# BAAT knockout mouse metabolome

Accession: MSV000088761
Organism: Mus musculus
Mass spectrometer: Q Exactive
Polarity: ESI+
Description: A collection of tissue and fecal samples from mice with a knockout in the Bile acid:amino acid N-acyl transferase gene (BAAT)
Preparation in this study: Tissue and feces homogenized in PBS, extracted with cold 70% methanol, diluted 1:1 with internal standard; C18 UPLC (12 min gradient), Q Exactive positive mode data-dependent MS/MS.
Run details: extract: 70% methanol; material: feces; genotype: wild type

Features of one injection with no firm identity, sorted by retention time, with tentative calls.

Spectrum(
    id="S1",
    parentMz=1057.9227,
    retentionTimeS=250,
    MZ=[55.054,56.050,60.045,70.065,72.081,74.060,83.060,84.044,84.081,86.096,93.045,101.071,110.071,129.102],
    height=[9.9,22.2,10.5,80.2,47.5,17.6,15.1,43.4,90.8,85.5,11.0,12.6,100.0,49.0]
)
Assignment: Small ions: 129.102 C6H13N2O+, 110.071 C5H8N3+, 101.071 C4H9N2O+, 93.045 C5H5N2+, 86.096 C5H12N+, 84.081 C5H10N+, 84.044 C4H6NO+, 83.060 C4H7N2+, 74.060 C3H8NO+, 72.081 C4H10N+, 70.065 C4H8N+, 60.045 C2H6NO+, 56.050 C3H6N+, 55.054 C4H7+. Often a marker: 110.071 (histidine immonium), 86.096 (leucine or isoleucine immonium), 84.081 (lysine or pipecolate immonium); isomers are possible. Formula: undetermined. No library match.

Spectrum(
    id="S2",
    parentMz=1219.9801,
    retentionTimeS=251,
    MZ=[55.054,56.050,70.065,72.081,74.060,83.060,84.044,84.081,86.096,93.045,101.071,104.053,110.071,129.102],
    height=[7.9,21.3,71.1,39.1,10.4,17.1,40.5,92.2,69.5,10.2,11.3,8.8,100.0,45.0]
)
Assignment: Small ions: 129.102 C6H13N2O+, 110.071 C5H8N3+, 101.071 C4H9N2O+, 93.045 C5H5N2+, 86.096 C5H12N+, 84.081 C5H10N+, 84.044 C4H6NO+, 83.060 C4H7N2+, 74.060 C3H8NO+, 72.081 C4H10N+, 70.065 C4H8N+, 56.050 C3H6N+, 55.054 C4H7+. Often a marker: 110.071 (histidine immonium), 86.096 (leucine or isoleucine immonium), 84.081 (lysine or pipecolate immonium); isomers are possible. Formula: undetermined. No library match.

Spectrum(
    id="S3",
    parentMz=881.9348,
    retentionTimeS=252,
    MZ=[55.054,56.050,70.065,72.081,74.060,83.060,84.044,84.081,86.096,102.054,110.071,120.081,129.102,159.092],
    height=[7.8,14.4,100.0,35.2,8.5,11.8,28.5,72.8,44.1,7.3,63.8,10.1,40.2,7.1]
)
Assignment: Small ions: 159.092 C10H11N2+, 129.102 C6H13N2O+, 120.081 C8H10N+, 110.071 C5H8N3+, 102.054 C4H8NO2+, 86.096 C5H12N+, 84.081 C5H10N+, 84.044 C4H6NO+, 83.060 C4H7N2+, 74.060 C3H8NO+, 72.081 C4H10N+, 70.065 C4H8N+, 56.050 C3H6N+, 55.054 C4H7+. Often a marker: 110.071 (histidine immonium), 86.096 (leucine or isoleucine immonium), 84.081 (lysine or pipecolate immonium); isomers are possible. Formula: undetermined. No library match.

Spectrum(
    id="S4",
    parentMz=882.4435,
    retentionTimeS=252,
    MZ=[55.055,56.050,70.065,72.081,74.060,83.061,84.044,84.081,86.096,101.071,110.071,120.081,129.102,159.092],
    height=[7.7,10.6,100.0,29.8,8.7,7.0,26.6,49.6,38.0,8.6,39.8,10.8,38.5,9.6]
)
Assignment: Small ions: 129.102 C6H13N2O+, 120.081 C8H10N+, 110.071 C5H8N3+, 101.071 C4H9N2O+, 86.096 C5H12N+, 84.081 C5H10N+, 84.044 C4H6NO+, 83.061 C4H7N2+, 74.060 C3H8NO+, 72.081 C4H10N+, 70.065 C4H8N+, 56.050 C3H6N+, 55.055 C4H7+. Often a marker: 110.071 (histidine immonium), 86.096 (leucine or isoleucine immonium), 84.081 (lysine or pipecolate immonium); isomers are possible. Formula: undetermined. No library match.

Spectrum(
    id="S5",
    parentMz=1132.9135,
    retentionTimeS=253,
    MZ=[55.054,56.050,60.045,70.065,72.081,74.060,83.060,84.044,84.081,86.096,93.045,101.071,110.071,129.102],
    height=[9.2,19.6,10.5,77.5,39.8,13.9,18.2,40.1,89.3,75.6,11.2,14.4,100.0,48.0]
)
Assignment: Small ions: 129.102 C6H13N2O+, 110.071 C5H8N3+, 101.071 C4H9N2O+, 93.045 C5H5N2+, 86.096 C5H12N+, 84.081 C5H10N+, 84.044 C4H6NO+, 83.060 C4H7N2+, 74.060 C3H8NO+, 72.081 C4H10N+, 70.065 C4H8N+, 60.045 C2H6NO+, 56.050 C3H6N+, 55.054 C4H7+. Often a marker: 110.071 (histidine immonium), 86.096 (leucine or isoleucine immonium), 84.081 (lysine or pipecolate immonium); isomers are possible. Formula: undetermined. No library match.

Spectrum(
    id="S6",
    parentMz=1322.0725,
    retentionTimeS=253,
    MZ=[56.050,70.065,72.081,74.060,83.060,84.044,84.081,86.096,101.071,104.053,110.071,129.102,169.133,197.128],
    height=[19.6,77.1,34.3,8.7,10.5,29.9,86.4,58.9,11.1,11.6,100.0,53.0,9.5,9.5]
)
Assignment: Small ions: 169.133 C9H17N2O+, 129.102 C6H13N2O+, 110.071 C5H8N3+, 101.071 C4H9N2O+, 86.096 C5H12N+, 84.081 C5H10N+, 84.044 C4H6NO+, 83.060 C4H7N2+, 74.060 C3H8NO+, 72.081 C4H10N+, 70.065 C4H8N+, 56.050 C3H6N+. Often a marker: 110.071 (histidine immonium), 86.096 (leucine or isoleucine immonium), 84.081 (lysine or pipecolate immonium); isomers are possible. Formula: undetermined. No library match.

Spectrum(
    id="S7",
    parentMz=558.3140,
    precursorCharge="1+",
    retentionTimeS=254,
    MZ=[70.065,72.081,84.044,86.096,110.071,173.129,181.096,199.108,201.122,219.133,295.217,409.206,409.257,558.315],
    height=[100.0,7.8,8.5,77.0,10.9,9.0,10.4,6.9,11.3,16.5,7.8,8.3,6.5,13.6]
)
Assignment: Small ions: 173.129 C8H17N2O2+, 110.071 C5H8N3+, 86.096 C5H12N+, 84.044 C4H6NO+, 72.081 C4H10N+, 70.065 C4H8N+. Often a marker: 86.096 (leucine or isoleucine immonium), 70.065 (proline immonium); isomers are possible. Formula: undetermined. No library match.

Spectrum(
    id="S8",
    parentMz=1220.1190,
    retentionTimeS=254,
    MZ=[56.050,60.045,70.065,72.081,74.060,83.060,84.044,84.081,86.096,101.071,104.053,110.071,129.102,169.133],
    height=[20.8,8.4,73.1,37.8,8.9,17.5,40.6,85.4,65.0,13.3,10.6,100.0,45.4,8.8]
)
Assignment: Small ions: 169.133 C9H17N2O+, 129.102 C6H13N2O+, 110.071 C5H8N3+, 101.071 C4H9N2O+, 86.096 C5H12N+, 84.081 C5H10N+, 84.044 C4H6NO+, 83.060 C4H7N2+, 74.060 C3H8NO+, 72.081 C4H10N+, 70.065 C4H8N+, 60.045 C2H6NO+, 56.050 C3H6N+. Often a marker: 110.071 (histidine immonium), 86.096 (leucine or isoleucine immonium), 84.081 (lysine or pipecolate immonium); isomers are possible. Formula: undetermined. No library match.

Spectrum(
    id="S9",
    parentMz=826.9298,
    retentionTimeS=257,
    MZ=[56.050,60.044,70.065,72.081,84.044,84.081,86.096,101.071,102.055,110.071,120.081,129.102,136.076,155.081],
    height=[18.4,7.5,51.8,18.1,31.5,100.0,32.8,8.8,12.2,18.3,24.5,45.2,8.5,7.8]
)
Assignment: Small ions: 155.081 C7H11N2O2+, 136.076 C8H10NO+, 129.102 C6H13N2O+, 120.081 C8H10N+, 110.071 C5H8N3+, 102.055 C4H8NO2+, 101.071 C4H9N2O+, 86.096 C5H12N+, 84.081 C5H10N+, 84.044 C4H6NO+, 72.081 C4H10N+, 70.065 C4H8N+, 60.044 C2H6NO+, 56.050 C3H6N+. Often a marker: 120.081 (phenylalanine immonium), 110.071 (histidine immonium), 86.096 (leucine or isoleucine immonium); isomers are possible. Formula: undetermined. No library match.

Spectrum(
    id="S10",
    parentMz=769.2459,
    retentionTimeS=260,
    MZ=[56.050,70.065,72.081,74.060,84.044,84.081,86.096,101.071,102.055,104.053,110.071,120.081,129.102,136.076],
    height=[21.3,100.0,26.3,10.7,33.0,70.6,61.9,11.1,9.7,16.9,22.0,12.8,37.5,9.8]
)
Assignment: Small ions: 136.076 C8H10NO+, 129.102 C6H13N2O+, 120.081 C8H10N+, 110.071 C5H8N3+, 102.055 C4H8NO2+, 101.071 C4H9N2O+, 86.096 C5H12N+, 84.081 C5H10N+, 84.044 C4H6NO+, 74.060 C3H8NO+, 72.081 C4H10N+, 70.065 C4H8N+, 56.050 C3H6N+. Often a marker: 110.071 (histidine immonium), 86.096 (leucine or isoleucine immonium), 84.081 (lysine or pipecolate immonium); isomers are possible. Formula: undetermined. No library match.

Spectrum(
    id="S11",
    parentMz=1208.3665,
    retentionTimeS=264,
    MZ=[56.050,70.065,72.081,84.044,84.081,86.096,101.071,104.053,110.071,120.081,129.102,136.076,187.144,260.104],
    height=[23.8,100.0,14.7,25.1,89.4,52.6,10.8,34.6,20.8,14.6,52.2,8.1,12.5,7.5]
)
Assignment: Small ions: 136.076 C8H10NO+, 129.102 C6H13N2O+, 120.081 C8H10N+, 110.071 C5H8N3+, 101.071 C4H9N2O+, 86.096 C5H12N+, 84.081 C5H10N+, 84.044 C4H6NO+, 72.081 C4H10N+, 70.065 C4H8N+, 56.050 C3H6N+. Often a marker: 110.071 (histidine immonium), 86.096 (leucine or isoleucine immonium), 84.081 (lysine or pipecolate immonium); isomers are possible. Formula: undetermined. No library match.

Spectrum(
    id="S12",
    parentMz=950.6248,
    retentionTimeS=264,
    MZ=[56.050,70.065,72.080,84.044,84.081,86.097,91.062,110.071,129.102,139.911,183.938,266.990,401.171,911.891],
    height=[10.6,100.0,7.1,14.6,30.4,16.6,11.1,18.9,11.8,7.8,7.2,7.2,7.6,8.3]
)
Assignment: Small ions: 129.102 C6H13N2O+, 110.071 C5H8N3+, 86.097 C5H12N+, 84.081 C5H10N+, 84.044 C4H6NO+, 72.080 C4H10N+, 70.065 C4H8N+, 56.050 C3H6N+. Often a marker: 110.071 (histidine immonium), 86.097 (leucine or isoleucine immonium), 84.081 (lysine or pipecolate immonium); isomers are possible. Formula: undetermined. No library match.

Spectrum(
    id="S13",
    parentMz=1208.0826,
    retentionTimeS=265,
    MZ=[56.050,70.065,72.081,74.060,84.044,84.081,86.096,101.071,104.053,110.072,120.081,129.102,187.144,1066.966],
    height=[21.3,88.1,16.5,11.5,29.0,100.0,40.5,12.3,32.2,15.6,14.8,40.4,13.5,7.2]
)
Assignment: Small ions: 129.102 C6H13N2O+, 120.081 C8H10N+, 101.071 C4H9N2O+, 86.096 C5H12N+, 84.081 C5H10N+, 84.044 C4H6NO+, 74.060 C3H8NO+, 72.081 C4H10N+, 70.065 C4H8N+, 56.050 C3H6N+. Often a marker: 86.096 (leucine or isoleucine immonium), 84.081 (lysine or pipecolate immonium), 84.044 (glutamate or glutamine fragment); isomers are possible. Formula: undetermined. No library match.

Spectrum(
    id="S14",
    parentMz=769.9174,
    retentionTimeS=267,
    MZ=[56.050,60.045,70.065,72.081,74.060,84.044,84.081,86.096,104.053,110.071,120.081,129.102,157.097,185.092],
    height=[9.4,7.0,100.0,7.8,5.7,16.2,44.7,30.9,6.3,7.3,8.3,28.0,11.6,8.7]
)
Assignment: Small ions: 157.097 C7H13N2O2+, 129.102 C6H13N2O+, 120.081 C8H10N+, 110.071 C5H8N3+, 86.096 C5H12N+, 84.081 C5H10N+, 84.044 C4H6NO+, 74.060 C3H8NO+, 72.081 C4H10N+, 70.065 C4H8N+, 60.045 C2H6NO+, 56.050 C3H6N+. Often a marker: 86.096 (leucine or isoleucine immonium), 84.081 (lysine or pipecolate immonium), 84.044 (glutamate or glutamine fragment); isomers are possible. Formula: undetermined. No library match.

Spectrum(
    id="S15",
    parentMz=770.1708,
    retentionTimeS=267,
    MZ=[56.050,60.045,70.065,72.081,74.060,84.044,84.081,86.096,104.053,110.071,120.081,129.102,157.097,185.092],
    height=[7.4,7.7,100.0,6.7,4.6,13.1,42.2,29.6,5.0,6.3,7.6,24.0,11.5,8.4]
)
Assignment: Small ions: 157.097 C7H13N2O2+, 129.102 C6H13N2O+, 120.081 C8H10N+, 110.071 C5H8N3+, 86.096 C5H12N+, 84.081 C5H10N+, 84.044 C4H6NO+, 72.081 C4H10N+, 70.065 C4H8N+, 60.045 C2H6NO+, 56.050 C3H6N+. Often a marker: 86.096 (leucine or isoleucine immonium), 84.081 (lysine or pipecolate immonium), 70.065 (proline immonium); isomers are possible. Formula: undetermined. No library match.

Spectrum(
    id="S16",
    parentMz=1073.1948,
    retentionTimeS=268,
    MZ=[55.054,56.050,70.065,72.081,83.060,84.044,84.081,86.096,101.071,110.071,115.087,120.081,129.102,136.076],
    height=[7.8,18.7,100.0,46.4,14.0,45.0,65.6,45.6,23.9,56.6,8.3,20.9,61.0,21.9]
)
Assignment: Small ions: 136.076 C8H10NO+, 129.102 C6H13N2O+, 120.081 C8H10N+, 115.087 C5H11N2O+, 110.071 C5H8N3+, 101.071 C4H9N2O+, 86.096 C5H12N+, 84.081 C5H10N+, 84.044 C4H6NO+, 83.060 C4H7N2+, 72.081 C4H10N+, 70.065 C4H8N+, 56.050 C3H6N+, 55.054 C4H7+. Often a marker: 136.076 (tyrosine immonium), 120.081 (phenylalanine immonium), 110.071 (histidine immonium); isomers are possible. Formula: undetermined. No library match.

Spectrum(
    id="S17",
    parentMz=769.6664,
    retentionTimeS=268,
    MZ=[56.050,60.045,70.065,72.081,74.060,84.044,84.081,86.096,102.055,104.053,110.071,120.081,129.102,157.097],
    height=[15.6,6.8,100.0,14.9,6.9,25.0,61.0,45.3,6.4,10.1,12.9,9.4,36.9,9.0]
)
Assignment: Small ions: 157.097 C7H13N2O2+, 129.102 C6H13N2O+, 120.081 C8H10N+, 110.071 C5H8N3+, 102.055 C4H8NO2+, 86.096 C5H12N+, 84.081 C5H10N+, 84.044 C4H6NO+, 74.060 C3H8NO+, 72.081 C4H10N+, 70.065 C4H8N+, 60.045 C2H6NO+, 56.050 C3H6N+. Often a marker: 86.096 (leucine or isoleucine immonium), 84.081 (lysine or pipecolate immonium), 84.044 (glutamate or glutamine fragment); isomers are possible. Formula: undetermined. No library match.

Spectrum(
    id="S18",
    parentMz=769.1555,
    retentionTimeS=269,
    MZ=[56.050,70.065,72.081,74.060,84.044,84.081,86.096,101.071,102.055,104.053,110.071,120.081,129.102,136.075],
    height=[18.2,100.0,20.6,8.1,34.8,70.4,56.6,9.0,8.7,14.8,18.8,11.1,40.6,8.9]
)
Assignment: Small ions: 136.075 C8H10NO+, 129.102 C6H13N2O+, 120.081 C8H10N+, 110.071 C5H8N3+, 102.055 C4H8NO2+, 101.071 C4H9N2O+, 86.096 C5H12N+, 84.081 C5H10N+, 84.044 C4H6NO+, 74.060 C3H8NO+, 72.081 C4H10N+, 70.065 C4H8N+, 56.050 C3H6N+. Often a marker: 110.071 (histidine immonium), 86.096 (leucine or isoleucine immonium), 84.081 (lysine or pipecolate immonium); isomers are possible. Formula: undetermined. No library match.

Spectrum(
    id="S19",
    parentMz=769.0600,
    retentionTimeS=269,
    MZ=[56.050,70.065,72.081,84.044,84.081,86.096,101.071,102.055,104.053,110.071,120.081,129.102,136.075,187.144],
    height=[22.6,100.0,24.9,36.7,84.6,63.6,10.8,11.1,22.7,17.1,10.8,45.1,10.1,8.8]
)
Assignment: Small ions: 136.075 C8H10NO+, 129.102 C6H13N2O+, 120.081 C8H10N+, 110.071 C5H8N3+, 102.055 C4H8NO2+, 101.071 C4H9N2O+, 86.096 C5H12N+, 84.081 C5H10N+, 84.044 C4H6NO+, 72.081 C4H10N+, 70.065 C4H8N+, 56.050 C3H6N+. Often a marker: 110.071 (histidine immonium), 86.096 (leucine or isoleucine immonium), 84.081 (lysine or pipecolate immonium); isomers are possible. Formula: undetermined. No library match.

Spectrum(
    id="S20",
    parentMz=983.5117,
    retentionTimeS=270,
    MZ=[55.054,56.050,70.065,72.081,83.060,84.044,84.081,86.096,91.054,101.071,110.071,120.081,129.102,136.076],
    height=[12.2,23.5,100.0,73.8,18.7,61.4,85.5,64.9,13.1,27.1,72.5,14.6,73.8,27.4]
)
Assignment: Small ions: 136.076 C8H10NO+, 129.102 C6H13N2O+, 120.081 C8H10N+, 110.071 C5H8N3+, 101.071 C4H9N2O+, 91.054 C7H7+, 86.096 C5H12N+, 84.081 C5H10N+, 84.044 C4H6NO+, 83.060 C4H7N2+, 72.081 C4H10N+, 70.065 C4H8N+, 56.050 C3H6N+, 55.054 C4H7+. Often a marker: 136.076 (tyrosine immonium), 110.071 (histidine immonium), 86.096 (leucine or isoleucine immonium); isomers are possible. Formula: undetermined. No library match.

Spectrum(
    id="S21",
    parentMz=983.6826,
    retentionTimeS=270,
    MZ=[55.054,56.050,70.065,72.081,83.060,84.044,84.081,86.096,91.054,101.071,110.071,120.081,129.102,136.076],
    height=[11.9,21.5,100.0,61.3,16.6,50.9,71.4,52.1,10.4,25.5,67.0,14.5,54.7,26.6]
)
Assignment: Small ions: 136.076 C8H10NO+, 129.102 C6H13N2O+, 120.081 C8H10N+, 110.071 C5H8N3+, 101.071 C4H9N2O+, 91.054 C7H7+, 86.096 C5H12N+, 84.081 C5H10N+, 84.044 C4H6NO+, 83.060 C4H7N2+, 72.081 C4H10N+, 70.065 C4H8N+, 56.050 C3H6N+, 55.054 C4H7+. Often a marker: 136.076 (tyrosine immonium), 110.071 (histidine immonium), 86.096 (leucine or isoleucine immonium); isomers are possible. Formula: undetermined. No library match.

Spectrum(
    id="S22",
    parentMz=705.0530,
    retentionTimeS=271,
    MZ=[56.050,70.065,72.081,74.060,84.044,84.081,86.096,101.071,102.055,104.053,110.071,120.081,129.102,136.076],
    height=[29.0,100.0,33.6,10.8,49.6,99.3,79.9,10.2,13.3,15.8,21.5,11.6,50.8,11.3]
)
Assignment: Small ions: 136.076 C8H10NO+, 129.102 C6H13N2O+, 120.081 C8H10N+, 110.071 C5H8N3+, 102.055 C4H8NO2+, 101.071 C4H9N2O+, 86.096 C5H12N+, 84.081 C5H10N+, 84.044 C4H6NO+, 74.060 C3H8NO+, 72.081 C4H10N+, 70.065 C4H8N+, 56.050 C3H6N+. Often a marker: 110.071 (histidine immonium), 86.096 (leucine or isoleucine immonium), 84.081 (lysine or pipecolate immonium); isomers are possible. Formula: undetermined. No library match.

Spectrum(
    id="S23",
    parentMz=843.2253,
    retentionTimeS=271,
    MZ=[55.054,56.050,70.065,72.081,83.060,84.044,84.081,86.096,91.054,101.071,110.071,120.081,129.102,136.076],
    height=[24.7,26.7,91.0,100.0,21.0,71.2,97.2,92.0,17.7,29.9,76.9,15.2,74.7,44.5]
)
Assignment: Small ions: 136.076 C8H10NO+, 129.102 C6H13N2O+, 120.081 C8H10N+, 110.071 C5H8N3+, 101.071 C4H9N2O+, 91.054 C7H7+, 86.096 C5H12N+, 84.081 C5H10N+, 84.044 C4H6NO+, 83.060 C4H7N2+, 72.081 C4H10N+, 70.065 C4H8N+, 56.050 C3H6N+, 55.054 C4H7+. Often a marker: 136.076 (tyrosine immonium), 120.081 (phenylalanine immonium), 110.071 (histidine immonium); isomers are possible. Formula: undetermined. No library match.

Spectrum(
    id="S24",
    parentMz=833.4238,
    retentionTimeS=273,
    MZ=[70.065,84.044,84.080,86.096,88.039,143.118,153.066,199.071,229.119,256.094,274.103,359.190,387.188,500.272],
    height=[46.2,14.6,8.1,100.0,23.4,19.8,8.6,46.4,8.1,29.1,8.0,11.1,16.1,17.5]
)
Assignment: Small ions: 153.066 C7H9N2O2+, 143.118 C7H15N2O+, 88.039 C3H6NO2+, 86.096 C5H12N+, 84.080 C5H10N+, 84.044 C4H6NO+, 70.065 C4H8N+. Often a marker: 86.096 (leucine or isoleucine immonium), 70.065 (proline immonium); isomers are possible. Formula: undetermined. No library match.

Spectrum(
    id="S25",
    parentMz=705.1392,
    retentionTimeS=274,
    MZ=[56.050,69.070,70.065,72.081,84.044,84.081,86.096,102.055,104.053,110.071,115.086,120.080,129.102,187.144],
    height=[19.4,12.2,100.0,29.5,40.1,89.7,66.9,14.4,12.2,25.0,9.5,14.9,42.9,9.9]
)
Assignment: Small ions: 129.102 C6H13N2O+, 120.080 C8H10N+, 115.086 C5H11N2O+, 110.071 C5H8N3+, 102.055 C4H8NO2+, 86.096 C5H12N+, 84.081 C5H10N+, 84.044 C4H6NO+, 72.081 C4H10N+, 70.065 C4H8N+, 69.070 C5H9+, 56.050 C3H6N+. Often a marker: 110.071 (histidine immonium), 86.096 (leucine or isoleucine immonium), 84.081 (lysine or pipecolate immonium); isomers are possible. Formula: undetermined. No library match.

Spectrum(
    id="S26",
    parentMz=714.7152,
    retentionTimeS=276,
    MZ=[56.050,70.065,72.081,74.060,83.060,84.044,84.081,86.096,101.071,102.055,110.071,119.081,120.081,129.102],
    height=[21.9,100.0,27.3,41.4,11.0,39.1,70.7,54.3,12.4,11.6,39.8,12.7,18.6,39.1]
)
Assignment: Small ions: 129.102 C6H13N2O+, 120.081 C8H10N+, 119.081 C4H11N2O2+, 110.071 C5H8N3+, 102.055 C4H8NO2+, 101.071 C4H9N2O+, 86.096 C5H12N+, 84.081 C5H10N+, 84.044 C4H6NO+, 83.060 C4H7N2+, 74.060 C3H8NO+, 72.081 C4H10N+, 70.065 C4H8N+, 56.050 C3H6N+. Often a marker: 120.081 (phenylalanine immonium), 110.071 (histidine immonium), 86.096 (leucine or isoleucine immonium); isomers are possible. Formula: undetermined. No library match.

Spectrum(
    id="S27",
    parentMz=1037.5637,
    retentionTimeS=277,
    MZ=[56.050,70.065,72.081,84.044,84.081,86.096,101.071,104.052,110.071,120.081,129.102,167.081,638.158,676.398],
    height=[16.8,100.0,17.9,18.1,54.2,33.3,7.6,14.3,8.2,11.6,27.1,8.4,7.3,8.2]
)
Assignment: Small ions: 167.081 C8H11N2O2+, 129.102 C6H13N2O+, 120.081 C8H10N+, 110.071 C5H8N3+, 101.071 C4H9N2O+, 86.096 C5H12N+, 84.081 C5H10N+, 84.044 C4H6NO+, 72.081 C4H10N+, 70.065 C4H8N+, 56.050 C3H6N+. Often a marker: 86.096 (leucine or isoleucine immonium), 84.081 (lysine or pipecolate immonium), 84.044 (glutamate or glutamine fragment); isomers are possible. Formula: undetermined. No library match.

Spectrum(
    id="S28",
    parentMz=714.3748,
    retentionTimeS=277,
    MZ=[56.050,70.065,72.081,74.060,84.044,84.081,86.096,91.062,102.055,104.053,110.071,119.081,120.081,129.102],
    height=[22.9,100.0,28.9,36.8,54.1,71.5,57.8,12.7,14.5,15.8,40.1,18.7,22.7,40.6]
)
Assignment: Small ions: 129.102 C6H13N2O+, 120.081 C8H10N+, 119.081 C4H11N2O2+, 110.071 C5H8N3+, 102.055 C4H8NO2+, 86.096 C5H12N+, 84.081 C5H10N+, 84.044 C4H6NO+, 74.060 C3H8NO+, 72.081 C4H10N+, 70.065 C4H8N+, 56.050 C3H6N+. Often a marker: 120.081 (phenylalanine immonium), 110.071 (histidine immonium), 86.096 (leucine or isoleucine immonium); isomers are possible. Formula: undetermined. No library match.

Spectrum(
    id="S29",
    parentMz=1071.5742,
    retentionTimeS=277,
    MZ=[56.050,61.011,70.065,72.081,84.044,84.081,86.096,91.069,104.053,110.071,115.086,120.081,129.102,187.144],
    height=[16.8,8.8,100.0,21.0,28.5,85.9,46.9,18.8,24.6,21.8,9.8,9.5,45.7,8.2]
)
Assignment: Small ions: 129.102 C6H13N2O+, 120.081 C8H10N+, 115.086 C5H11N2O+, 110.071 C5H8N3+, 86.096 C5H12N+, 84.081 C5H10N+, 84.044 C4H6NO+, 72.081 C4H10N+, 70.065 C4H8N+, 56.050 C3H6N+. Often a marker: 110.071 (histidine immonium), 86.096 (leucine or isoleucine immonium), 84.081 (lysine or pipecolate immonium); isomers are possible. Formula: undetermined. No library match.
